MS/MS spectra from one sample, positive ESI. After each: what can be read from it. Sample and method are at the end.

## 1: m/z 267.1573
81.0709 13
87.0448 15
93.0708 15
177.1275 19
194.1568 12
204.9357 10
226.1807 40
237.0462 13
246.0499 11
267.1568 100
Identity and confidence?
Tentative composition C13H24NaO4+. A better scan would help confirm this. tR 202 s.

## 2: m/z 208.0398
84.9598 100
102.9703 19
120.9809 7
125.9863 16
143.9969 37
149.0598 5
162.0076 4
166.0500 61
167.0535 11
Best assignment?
Reads as calcium adduct ion (CaC7H10N3O2+). A better scan would help confirm this. (p = 0.79). tR 203 s.

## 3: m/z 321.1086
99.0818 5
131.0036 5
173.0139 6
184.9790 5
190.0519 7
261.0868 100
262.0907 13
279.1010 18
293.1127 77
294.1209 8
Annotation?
Mass differences fit CO to 293.1127, C2H4O2 to 261.0868. Candidate ion formulas, none certain: C15H17N2O6+, score 0.54. Top candidate: [M+H]+ of C15H16N2O6. Under C15H17N2O6+: peaks explained: 293.1127 C14H17N2O5+, 261.0868 C13H13N2O4+. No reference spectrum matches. tR 205 s.

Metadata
Organism: Zea mays
Mass spectrometer: Q-Exactive
Preparation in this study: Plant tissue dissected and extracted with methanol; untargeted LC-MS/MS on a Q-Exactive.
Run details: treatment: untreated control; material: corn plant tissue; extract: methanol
Study: Corn-Bacillus Interaction V
